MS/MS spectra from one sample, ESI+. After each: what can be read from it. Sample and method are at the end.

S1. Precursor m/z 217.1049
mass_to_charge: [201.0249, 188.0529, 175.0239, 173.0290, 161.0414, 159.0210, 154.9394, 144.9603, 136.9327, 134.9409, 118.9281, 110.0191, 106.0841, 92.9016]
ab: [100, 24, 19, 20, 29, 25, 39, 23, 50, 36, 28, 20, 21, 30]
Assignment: Mass differences fit C4H8 to 161.0414. Observed at 261 s.

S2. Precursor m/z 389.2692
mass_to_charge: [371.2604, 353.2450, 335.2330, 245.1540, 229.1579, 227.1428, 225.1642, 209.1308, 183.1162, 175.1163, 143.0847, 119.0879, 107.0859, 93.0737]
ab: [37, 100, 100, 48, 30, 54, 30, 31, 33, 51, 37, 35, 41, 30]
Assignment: Mass differences fit H2O to 371.2604. Composition C24H37O4+; not identified further. Observed at 266 s.

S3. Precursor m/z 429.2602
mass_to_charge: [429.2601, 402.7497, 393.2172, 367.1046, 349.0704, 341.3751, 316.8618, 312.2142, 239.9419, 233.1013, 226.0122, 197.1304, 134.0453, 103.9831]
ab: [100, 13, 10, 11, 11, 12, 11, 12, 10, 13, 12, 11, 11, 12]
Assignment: Best ion formula, uncertain: C24H38NaO5+. This scan alone may not settle the call. Much of the strong signal is not assigned to this ion. Observed at 266 s.

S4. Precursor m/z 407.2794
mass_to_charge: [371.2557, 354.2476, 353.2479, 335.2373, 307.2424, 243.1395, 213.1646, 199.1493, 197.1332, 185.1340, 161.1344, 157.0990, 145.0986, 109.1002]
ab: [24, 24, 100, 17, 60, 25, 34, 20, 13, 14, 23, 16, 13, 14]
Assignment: Mass differences fit 3 H2O to 353.2479. [M+H]+ of C24H38O5; a weak lead is 3-alpha-7-beta-12-keto, CC(CCC(=O)O)C1CCC2C3C(O)CC4CC(O)CCC4(C)C3CC(=O)C12C or something close to it. Class: Steroids and steroid derivatives. This scan alone may not settle the call. Estimated probability 0.52. Observed at 268 s.
Candidates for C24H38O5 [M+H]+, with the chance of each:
- 3-alpha-7-beta-12-keto, CC(CCC(=O)O)C1CCC2C3C(O)CC4CC(O)CCC4(C)C3CC(=O)C12C: 0.32
- 3beta,7alpha,12alpha-Trihydroxychol-5-en-24-oic Acid, CC(CCC(=O)O)C1CCC2C3C(O)C=C4CC(O)CCC4(C)C3CC(O)C12C: 0.05
- 7-Ketodeoxycholic acid, CC(CCC(=O)O)C1CCC2C3C(=O)CC4CC(O)CCC4(C)C3CC(O)C12C: 0.04
- not listed: 0.59

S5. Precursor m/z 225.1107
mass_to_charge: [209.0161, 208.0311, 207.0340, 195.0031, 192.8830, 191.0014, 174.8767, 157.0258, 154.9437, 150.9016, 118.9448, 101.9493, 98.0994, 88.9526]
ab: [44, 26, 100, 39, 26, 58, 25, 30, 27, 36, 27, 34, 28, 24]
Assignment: Not annotated. Observed at 272 s.

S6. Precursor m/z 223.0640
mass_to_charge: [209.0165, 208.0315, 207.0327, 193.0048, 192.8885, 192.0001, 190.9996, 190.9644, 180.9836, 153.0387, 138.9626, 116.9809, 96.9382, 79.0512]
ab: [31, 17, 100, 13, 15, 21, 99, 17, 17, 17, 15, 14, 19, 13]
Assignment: Best ion formula, uncertain: C9H19S3+. This scan alone may not settle the call. Much of the strong signal is not assigned to this ion. Observed at 273 s.

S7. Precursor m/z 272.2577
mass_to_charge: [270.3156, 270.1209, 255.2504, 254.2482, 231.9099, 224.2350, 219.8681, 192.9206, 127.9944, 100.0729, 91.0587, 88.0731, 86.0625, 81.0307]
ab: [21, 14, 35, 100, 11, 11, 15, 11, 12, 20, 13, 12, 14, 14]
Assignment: Mass differences fit H2O to 254.2482. Composition C16H34NO2+; not identified further. Much of the strong signal is not assigned to this ion. Observed at 273 s.

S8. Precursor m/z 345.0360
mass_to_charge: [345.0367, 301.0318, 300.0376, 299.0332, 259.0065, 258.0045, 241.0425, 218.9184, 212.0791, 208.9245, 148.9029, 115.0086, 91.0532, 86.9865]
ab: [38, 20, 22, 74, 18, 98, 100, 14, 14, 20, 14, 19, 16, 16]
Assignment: Best ion formula, uncertain: C16H13N2O3S2+. Observed at 289 s.

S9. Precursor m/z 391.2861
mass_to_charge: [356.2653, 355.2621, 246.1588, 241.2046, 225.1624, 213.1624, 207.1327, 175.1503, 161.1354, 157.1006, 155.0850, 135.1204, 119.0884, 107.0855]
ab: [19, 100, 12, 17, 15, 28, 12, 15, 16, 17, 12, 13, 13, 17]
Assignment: Assigned ions: 355.2621 C24H35O2+, 157.1006 C12H13+, 155.0850 C12H11+, 107.0855 C8H11+. Ion C24H39O4+, likely [M+H]+ of C24H38O4; structure open. Observed at 291 s.

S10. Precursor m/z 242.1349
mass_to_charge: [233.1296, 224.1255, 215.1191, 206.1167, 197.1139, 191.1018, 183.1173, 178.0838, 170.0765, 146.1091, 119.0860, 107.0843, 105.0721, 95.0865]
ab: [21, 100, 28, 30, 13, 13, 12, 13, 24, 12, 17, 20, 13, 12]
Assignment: Mass differences fit H2O to 224.1255, CH3NO to 197.1139. Fragments with one fitting formula: 95.0865 C7H11+. Observed at 296 s.

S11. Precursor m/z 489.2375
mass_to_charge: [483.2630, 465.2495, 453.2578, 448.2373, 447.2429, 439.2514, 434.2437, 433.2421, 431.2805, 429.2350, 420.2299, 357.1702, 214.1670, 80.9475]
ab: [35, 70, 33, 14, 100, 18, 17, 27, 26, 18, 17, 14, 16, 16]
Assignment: Unknown. Observed at 298 s.

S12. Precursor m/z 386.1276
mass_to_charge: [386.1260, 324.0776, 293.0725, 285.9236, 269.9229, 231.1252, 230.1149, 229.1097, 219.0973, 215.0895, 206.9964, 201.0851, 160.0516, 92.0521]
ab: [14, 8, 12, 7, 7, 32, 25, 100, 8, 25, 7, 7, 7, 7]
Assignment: Ion C18H20N5O3S+, likely [M+H]+ of C18H19N5O3S; structure open. Estimated probability 0.79. Observed at 302 s.

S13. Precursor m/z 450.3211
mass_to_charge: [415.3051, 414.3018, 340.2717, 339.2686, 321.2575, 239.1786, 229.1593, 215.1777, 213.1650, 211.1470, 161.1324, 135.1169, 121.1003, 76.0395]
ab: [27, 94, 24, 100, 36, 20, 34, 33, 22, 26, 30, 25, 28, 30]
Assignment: Mass differences fit 2 H2O to 414.3018. Likely Glycoursodeoxycholic acid, CC(CCC(=O)NCC(=O)O)C1CCC2C3C(O)CC4CC(O)CCC4(C)C3CCC12C (C26H43NO5, [M+H]+). Class: Steroids and steroid derivatives. Estimated probability 0.81. Observed at 306 s.
Candidates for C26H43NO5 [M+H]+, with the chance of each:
- Glycoursodeoxycholic acid, CC(CCC(=O)NCC(=O)O)C1CCC2C3C(O)CC4CC(O)CCC4(C)C3CCC12C: 0.81
- glycodeoxycholic acid, CC(CCC(=O)NCC(=O)O)C1CCC2C3CCC4CC(O)CCC4(C)C3CC(O)C12C: 0.03
- not listed: 0.16

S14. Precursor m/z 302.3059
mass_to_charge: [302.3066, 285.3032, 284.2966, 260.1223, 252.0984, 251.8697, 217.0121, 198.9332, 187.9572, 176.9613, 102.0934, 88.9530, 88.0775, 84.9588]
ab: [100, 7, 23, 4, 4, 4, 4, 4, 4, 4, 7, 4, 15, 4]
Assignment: Mass differences fit H2O to 284.2966. Composition C18H40NO2+; not identified further. Observed at 306 s.

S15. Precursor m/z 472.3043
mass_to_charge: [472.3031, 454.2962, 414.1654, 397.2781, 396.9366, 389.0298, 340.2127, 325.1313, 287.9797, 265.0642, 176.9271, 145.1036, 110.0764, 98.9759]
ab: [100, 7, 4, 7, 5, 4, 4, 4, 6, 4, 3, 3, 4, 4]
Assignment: [M+Na]+ of C26H43NO5; a weak lead is glycodeoxycholic acid, CC(CCC(=O)NCC(=O)O)C1CCC2C3CCC4CC(O)CCC4(C)C3CC(O)C12C or something close to it. Observed at 307 s.

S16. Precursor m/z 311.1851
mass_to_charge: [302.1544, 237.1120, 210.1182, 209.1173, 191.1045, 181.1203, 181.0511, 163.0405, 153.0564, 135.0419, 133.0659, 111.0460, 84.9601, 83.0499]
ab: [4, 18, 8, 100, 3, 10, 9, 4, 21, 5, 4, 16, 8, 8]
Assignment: Best ion formula, uncertain: C17H27O5+. This scan alone may not settle the call. Estimated probability 0.78. Observed at 309 s.

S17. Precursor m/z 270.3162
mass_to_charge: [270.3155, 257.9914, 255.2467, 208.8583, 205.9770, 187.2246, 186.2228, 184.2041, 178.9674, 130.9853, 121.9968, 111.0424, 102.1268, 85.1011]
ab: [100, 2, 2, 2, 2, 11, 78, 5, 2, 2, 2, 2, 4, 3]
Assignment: Composition C18H40N+; not identified further. Class: Organonitrogen compounds. This scan alone may not settle the call. Estimated probability 0.91. Observed at 313 s.

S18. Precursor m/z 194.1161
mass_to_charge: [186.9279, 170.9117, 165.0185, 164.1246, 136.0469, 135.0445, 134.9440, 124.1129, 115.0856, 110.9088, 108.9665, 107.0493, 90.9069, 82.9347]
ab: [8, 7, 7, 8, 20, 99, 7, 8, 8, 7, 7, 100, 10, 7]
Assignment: Fragments with one fitting formula: 124.1129 C8H14N+. Observed at 320 s.

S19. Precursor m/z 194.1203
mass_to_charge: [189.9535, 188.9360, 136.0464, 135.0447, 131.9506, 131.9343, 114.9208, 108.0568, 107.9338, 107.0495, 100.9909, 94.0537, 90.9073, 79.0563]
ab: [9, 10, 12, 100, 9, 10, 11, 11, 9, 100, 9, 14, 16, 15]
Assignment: Not annotated. Observed at 326 s.

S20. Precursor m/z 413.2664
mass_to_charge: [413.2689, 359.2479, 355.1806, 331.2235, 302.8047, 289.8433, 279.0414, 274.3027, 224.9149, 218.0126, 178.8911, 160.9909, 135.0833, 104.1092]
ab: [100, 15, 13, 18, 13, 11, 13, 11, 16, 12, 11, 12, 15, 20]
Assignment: Best ion formula, uncertain: C24H38NaO4+. This scan alone may not settle the call. Much of the strong signal is not assigned to this ion. Observed at 329 s.

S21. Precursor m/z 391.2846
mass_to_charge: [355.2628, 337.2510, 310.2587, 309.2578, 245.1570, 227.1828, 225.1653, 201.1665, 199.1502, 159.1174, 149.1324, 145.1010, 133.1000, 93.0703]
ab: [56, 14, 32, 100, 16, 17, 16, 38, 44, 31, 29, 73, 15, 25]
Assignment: Mass differences fit 2 H2O to 355.2628. Peaks explained: 355.2628 C24H35O2+, 309.2578 C23H33+, 145.1010 C11H13+. [M+H]+ of C24H38O4; a weak lead is 12-Ketolithocholic acid, CC(CCC(=O)O)C1CCC2C3CCC4CC(O)CCC4(C)C3CC(=O)C12C or something close to it. Class: Steroids and steroid derivatives. Estimated probability 0.56. Observed at 330 s.
Candidates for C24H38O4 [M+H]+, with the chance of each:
- 12-Ketolithocholic acid, CC(CCC(=O)O)C1CCC2C3CCC4CC(O)CCC4(C)C3CC(=O)C12C: 0.26
- 3beta-Hydroxy-11-oxo-5beta-cholan-24-oic Acid, CC(CCC(=O)O)C1CCC2C3CCC4CC(O)CCC4(C)C3C(=O)CC12C: 0.05
- 3a,7k-chenodeoxy-cholic-acid, CC(CCC(=O)O)C1CCC2C3C(=O)CC4CC(O)CCC4(C)C3CCC12C: 0.04
- CC(CCC(=O)O)C1CCC2C3CC(=O)C4CC(O)CCC4(C)C3CCC12C: 0.04
- not listed: 0.61

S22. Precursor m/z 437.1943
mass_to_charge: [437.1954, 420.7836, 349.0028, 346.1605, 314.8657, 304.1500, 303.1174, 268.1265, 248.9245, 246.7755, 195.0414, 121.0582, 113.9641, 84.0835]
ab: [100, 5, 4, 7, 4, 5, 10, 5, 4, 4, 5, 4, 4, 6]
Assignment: Best ion formula, uncertain: C24H30NaO6+. This scan alone may not settle the call. Observed at 332 s.

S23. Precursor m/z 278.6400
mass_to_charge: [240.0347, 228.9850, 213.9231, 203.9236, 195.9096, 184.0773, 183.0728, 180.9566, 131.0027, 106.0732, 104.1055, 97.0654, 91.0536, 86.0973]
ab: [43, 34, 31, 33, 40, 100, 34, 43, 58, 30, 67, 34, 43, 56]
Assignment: Not annotated. Observed at 340 s.

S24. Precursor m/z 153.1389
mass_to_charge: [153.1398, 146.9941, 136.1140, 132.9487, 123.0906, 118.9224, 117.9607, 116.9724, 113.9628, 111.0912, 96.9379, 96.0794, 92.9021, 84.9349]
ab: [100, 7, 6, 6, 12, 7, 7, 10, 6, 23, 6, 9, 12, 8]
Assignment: Mass differences fit C3H6 to 111.0912. Best ion formula, uncertain: C9H17N2+. Observed at 345 s.

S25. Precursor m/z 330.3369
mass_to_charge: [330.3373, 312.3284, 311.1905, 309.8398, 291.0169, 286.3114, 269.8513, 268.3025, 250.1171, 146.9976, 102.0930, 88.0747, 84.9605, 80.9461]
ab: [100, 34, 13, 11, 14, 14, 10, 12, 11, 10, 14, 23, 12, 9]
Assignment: Best ion formula, uncertain: C20H44NO2+. Observed at 346 s.

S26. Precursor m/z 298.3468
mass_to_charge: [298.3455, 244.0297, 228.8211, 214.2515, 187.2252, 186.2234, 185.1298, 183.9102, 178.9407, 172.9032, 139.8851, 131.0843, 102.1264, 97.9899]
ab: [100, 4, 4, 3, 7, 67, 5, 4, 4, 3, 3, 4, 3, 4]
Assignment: Best ion formula, uncertain: C20H44N+. Observed at 349 s.

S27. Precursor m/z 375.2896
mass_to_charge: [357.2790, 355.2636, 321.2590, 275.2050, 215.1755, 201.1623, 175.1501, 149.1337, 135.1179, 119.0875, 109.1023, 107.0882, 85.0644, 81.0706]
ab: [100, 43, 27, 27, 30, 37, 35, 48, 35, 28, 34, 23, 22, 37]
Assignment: Mass differences fit H2O to 357.2790, 3 H2O to 321.2590. Fragment formulas: 357.2790 C24H37O2+, 81.0706 C6H9+. Composition C24H39O3+; not identified further. Observed at 350 s.

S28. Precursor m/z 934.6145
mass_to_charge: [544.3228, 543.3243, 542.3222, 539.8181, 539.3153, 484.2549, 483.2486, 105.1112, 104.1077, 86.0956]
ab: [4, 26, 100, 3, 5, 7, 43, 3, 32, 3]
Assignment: Best ion formula, uncertain: C50H90NNaO11P+. This ion alone may not settle the call. Estimated probability 0.72. Observed at 362 s.

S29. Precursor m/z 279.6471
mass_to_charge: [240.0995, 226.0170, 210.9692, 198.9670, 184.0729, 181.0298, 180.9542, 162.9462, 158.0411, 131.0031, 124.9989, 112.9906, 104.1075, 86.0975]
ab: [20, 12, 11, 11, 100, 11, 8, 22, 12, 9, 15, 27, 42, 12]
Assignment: Unassigned. Observed at 363 s.

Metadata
Source given for the study: multiple bacteria species
MS platform: maXis
Method: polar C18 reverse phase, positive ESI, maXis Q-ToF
Time: 72 h anaerobic incubation
Material: bacterial culture
Extract: methanol
Strain: Phascolarctobacterium sp. 3_1_syn4
Medium: fecal culture medium with bile salts
Dataset: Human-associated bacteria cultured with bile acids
